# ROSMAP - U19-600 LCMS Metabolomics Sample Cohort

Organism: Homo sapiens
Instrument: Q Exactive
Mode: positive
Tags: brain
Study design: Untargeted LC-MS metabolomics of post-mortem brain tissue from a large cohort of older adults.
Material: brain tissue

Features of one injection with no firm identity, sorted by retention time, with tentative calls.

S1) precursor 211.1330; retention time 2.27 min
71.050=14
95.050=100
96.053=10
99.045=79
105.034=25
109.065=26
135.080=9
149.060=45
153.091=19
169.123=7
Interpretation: Likely formula C12H18O3 ([M+H]+, ion C12H19O3+). Confidence 0.86.
Peaks:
  m/z 71.050 C4H7O+
  m/z 95.050 C6H7O+
  m/z 99.045 C5H7O2+
  m/z 105.034 C7H5O+
  m/z 109.065 C7H9O+
  m/z 135.080 C9H11O+ loss of C3H8O2
  m/z 149.060 C9H9O2+ loss of C3H10O
  m/z 153.091 C9H13O2+ loss of C3H6O
  m/z 169.123 C10H17O2+ loss of C2H2O

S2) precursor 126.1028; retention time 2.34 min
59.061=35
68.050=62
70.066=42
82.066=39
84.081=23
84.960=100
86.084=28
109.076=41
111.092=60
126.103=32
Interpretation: Likely formula C6H11N3 ([M+H]+, ion C6H12N3+). Confidence 0.76.
Peaks:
  m/z 59.061 C2H7N2+ loss of C4H5N
  m/z 68.050 C4H6N+ loss of C2H6N2
  m/z 70.066 C4H8N+ loss of C2H4N2
  m/z 82.066 C5H8N+ loss of CH4N2
  m/z 84.081 C5H10N+ loss of CH2N2
  m/z 109.076 C6H9N2+ loss of NH3
  m/z 126.103 C6H12N3+ (precursor)

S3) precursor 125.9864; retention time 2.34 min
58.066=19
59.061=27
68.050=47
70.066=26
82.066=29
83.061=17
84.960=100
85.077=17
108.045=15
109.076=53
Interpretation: Reads as calcium adduct ion (CaC3H4NO2+). This scan alone may not settle the call. Confidence 0.77.

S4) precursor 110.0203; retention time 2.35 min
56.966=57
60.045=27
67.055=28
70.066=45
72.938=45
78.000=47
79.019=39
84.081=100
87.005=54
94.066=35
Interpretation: Reads as magnesium adduct ion (MgC2H4N3O+). This scan alone may not settle the call. Confidence 0.89.

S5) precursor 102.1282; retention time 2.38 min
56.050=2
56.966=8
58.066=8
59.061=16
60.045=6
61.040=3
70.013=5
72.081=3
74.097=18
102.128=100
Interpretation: Tentatively Triethylamine, CCN(CC)CC (C6H15N, [M+H]+).

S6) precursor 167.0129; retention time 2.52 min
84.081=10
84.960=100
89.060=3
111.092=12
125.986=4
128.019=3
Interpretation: Likely inorganic or metal-containing ion. Confidence 0.80.

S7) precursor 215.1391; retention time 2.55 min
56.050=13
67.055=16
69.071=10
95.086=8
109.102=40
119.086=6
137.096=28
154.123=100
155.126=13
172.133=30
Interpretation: [M+H]+ of C10H18N2O3, probably Dethiobiotin, CC1NC(=O)NC1CCCCCC(=O)O. Confidence 0.78.
Peaks:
  m/z 56.050 C3H6N+
  m/z 67.055 C5H7+
  m/z 69.071 C5H9+
  m/z 95.086 C7H11+
  m/z 109.102 C8H13+
  m/z 119.086 C9H11+ loss of CH8N2O3
  m/z 137.096 C9H13O+ loss of CH6N2O2
  m/z 154.123 C9H16NO+ loss of CH3NO2
  m/z 172.133 C9H18NO2+ loss of HNCO
Ranked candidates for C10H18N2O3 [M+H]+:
  Dethiobiotin, CC1NC(=O)NC1CCCCCC(=O)O, p=78%
  not listed, p=22%

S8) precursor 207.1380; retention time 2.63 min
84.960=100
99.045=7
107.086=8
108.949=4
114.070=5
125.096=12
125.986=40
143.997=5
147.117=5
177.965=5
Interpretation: Ion formula C13H19O2+; adduct and structure open. This scan alone may not settle the call. Much of the strong signal is not assigned to this ion.

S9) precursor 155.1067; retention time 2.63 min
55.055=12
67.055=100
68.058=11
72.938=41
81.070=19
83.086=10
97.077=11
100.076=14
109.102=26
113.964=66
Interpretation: Likely formula C9H14O2 ([M+H]+, ion C9H15O2+). This scan alone may not settle the call. Confidence 0.74.
Peaks:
  m/z 55.055 C4H7+
  m/z 67.055 C5H7+ loss of C4H8O2
  m/z 81.070 C6H9+ loss of C3H6O2
  m/z 83.086 C6H11+ loss of C3H4O2
  m/z 109.102 C8H13+ loss of CH2O2
Ranked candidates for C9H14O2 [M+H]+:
  5-pentyl-3H-furan-2-one, CCCCCC1=CCC(=O)O1, p=26%
  not listed, p=74%

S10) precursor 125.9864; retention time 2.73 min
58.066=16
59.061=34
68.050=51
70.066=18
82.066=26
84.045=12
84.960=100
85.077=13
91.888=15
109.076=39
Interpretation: No formula scored well. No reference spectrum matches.

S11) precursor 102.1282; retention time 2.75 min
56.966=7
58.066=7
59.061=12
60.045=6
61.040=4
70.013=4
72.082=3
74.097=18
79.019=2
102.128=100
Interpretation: [M+H]+ of C6H15N, probably Triethylamine, CCN(CC)CC.

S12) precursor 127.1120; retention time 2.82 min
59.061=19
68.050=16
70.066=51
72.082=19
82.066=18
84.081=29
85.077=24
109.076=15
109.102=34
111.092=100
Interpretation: Losses from the precursor: H2O to 109.102. Fragments with one fitting formula: 111.092 C6H11N2+, 109.102 C8H13+, 85.077 C4H9N2+, 84.081 C5H10N+, 82.066 C5H8N+. Often a marker: 84.081 (lysine or pipecolate immonium); isomers are possible. No formula scored well. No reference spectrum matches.

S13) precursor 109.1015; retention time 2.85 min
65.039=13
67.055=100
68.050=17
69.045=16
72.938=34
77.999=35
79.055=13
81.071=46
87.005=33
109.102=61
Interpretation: Ion formula C8H13+; adduct and structure open. Possibly formed in the source.

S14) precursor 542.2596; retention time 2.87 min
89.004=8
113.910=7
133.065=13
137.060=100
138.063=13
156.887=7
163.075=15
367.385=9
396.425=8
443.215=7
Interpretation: Likely formula C26H36O11 ([M+NH4]+, ion C26H40NO11+). This scan alone may not settle the call. Confidence 0.80.
Peaks:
  m/z 133.065 C9H9O+
  m/z 137.060 C8H9O2+
  m/z 163.075 C10H11O2+

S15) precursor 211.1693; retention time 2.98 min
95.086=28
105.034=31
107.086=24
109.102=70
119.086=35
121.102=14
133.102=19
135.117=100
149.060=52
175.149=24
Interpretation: Likely formula C13H22O2 ([M+H]+, ion C13H23O2+). Confidence 0.79.
Peaks:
  m/z 95.086 C7H11+
  m/z 107.086 C8H11+
  m/z 109.102 C8H13+
  m/z 121.102 C9H13+ loss of C4H10O2
  m/z 133.102 C10H13+ loss of C3H10O2
  m/z 135.117 C10H15+ loss of C3H8O2
  m/z 175.149 C13H19+ loss of 2 H2O

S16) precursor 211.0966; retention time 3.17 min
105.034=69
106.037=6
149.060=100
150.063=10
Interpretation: [M+H]+ of C11H14O4, probably 2-(2-Hydroxyethoxy)ethyl benzoate, O=C(OCCOCCO)c1ccccc1. Class: Benzene and substituted derivatives. Confidence 0.76.
Peaks:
  m/z 105.034 C7H5O+ benzoyl
  m/z 149.060 C9H9O2+ (piece *CCOC(=O)c1ccccc1)
Ranked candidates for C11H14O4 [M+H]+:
  2-(2-Hydroxyethoxy)ethyl benzoate, O=C(OCCOCCO)c1ccccc1, p=76%
  not listed, p=24%

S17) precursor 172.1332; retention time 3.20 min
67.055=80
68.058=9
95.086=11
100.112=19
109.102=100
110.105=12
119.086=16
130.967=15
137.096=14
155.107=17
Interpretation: Likely formula C9H14O2 ([M+NH4]+, ion C9H18NO2+). Confidence 0.87.
Peaks:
  m/z 67.055 C5H7+
  m/z 95.086 C7H11+ loss of C2H7NO2
  m/z 109.102 C8H13+ loss of CH5NO2
  m/z 119.086 C9H11+ loss of 2 H2O + NH3
  m/z 137.096 C9H13O+ loss of H2O + NH3
  m/z 155.107 C9H15O2+ loss of NH3

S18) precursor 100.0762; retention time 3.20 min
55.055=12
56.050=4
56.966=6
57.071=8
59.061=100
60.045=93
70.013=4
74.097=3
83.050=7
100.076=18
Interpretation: Losses from the precursor: CH3NO to 55.055. Fragments with one fitting formula: 83.050 C5H7O+. No formula scored well. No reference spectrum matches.

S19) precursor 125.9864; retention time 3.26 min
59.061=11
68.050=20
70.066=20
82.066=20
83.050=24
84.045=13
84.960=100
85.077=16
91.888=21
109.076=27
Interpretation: Likely inorganic or metal-containing ion. This scan alone may not settle the call. Confidence 0.78.

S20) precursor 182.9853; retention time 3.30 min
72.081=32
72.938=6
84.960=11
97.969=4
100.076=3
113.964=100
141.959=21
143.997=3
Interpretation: Reads as iron adduct ion (FeC5H7N2O2+). Confidence 0.82.

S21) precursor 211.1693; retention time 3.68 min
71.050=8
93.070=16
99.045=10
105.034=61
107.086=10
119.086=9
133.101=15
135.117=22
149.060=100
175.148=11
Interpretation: Likely formula C13H22O2 ([M+H]+, ion C13H23O2+).

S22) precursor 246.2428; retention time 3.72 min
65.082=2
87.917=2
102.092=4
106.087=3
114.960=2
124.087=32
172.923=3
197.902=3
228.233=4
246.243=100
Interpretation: Ion formula C14H32NO2+; adduct and structure open.

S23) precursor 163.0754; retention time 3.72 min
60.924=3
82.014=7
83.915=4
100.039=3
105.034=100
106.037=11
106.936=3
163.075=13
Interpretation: Likely formula C10H10O2 ([M+H]+, ion C10H11O2+). Confidence 0.87.
Peaks:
  m/z 105.034 C7H5O+ loss of C3H6O
  m/z 163.075 C10H11O2+ (precursor)
Ranked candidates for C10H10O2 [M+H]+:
  1-hexa-1,3,5-triynoxybutan-2-ol, C#CC#CC#COCC(O)CC, p=17%
  Benzoylacetone, CC(=O)CC(=O)c1ccccc1, p=11%
  Allyl benzoate, C=CCOC(=O)c1ccccc1, p=11%
  not listed, p=61%

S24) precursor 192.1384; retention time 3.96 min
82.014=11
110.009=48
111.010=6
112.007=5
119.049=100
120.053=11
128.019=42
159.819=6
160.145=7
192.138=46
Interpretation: Ion formula C12H18NO+; adduct and structure open. This scan alone may not settle the call.

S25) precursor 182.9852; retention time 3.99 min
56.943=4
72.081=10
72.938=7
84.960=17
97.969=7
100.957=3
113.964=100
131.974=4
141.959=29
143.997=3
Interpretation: Likely inorganic or metal-containing ion. Confidence 0.80.

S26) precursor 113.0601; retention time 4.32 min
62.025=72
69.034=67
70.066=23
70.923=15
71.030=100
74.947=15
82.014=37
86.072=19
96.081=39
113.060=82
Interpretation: No formula scored well. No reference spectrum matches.

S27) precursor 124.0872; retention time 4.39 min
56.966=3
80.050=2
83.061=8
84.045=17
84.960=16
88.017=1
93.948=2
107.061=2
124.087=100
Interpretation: Ion formula probably C6H10N3+.

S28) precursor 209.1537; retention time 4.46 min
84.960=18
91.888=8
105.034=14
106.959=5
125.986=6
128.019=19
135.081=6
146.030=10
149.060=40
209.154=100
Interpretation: Ion formula probably C13H21O2+. This scan alone may not settle the call.

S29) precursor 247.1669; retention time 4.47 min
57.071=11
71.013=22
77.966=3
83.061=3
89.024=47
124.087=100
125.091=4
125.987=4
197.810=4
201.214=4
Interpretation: Ion formula C12H19N6+; adduct and structure open. This scan alone may not settle the call. Confidence 0.96.
Peaks:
  m/z 57.071 C4H9+
  m/z 124.087 C6H10N3+

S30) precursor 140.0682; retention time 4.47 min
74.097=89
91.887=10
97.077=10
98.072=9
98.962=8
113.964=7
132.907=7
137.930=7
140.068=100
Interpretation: Fragments with one fitting formula: 98.072 C4H8N3+. No formula scored well. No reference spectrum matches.

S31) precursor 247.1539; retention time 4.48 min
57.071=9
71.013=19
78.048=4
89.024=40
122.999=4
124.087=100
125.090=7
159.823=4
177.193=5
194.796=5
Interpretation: Ion formula probably C12H23O5+. Another ion of the same compound would help confirm this.

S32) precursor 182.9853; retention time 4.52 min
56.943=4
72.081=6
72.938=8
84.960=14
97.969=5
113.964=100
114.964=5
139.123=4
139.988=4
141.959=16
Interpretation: Likely inorganic or metal-containing ion. Confidence 0.80.

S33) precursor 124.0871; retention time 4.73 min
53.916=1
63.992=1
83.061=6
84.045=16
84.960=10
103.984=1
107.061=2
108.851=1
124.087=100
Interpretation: Ion formula probably C6H10N3+.

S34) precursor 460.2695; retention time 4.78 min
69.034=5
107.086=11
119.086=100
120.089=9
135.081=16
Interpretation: Formula candidates: C26H38NO6+ (42% of fragment height). Assuming C26H38NO6+: fragments: 135.081 C9H11O+, 119.086 C9H11+, 107.086 C8H11+, 69.034 C4H5O+. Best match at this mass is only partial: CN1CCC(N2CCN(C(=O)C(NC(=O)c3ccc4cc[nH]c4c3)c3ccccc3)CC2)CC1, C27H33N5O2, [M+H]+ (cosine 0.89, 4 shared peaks).
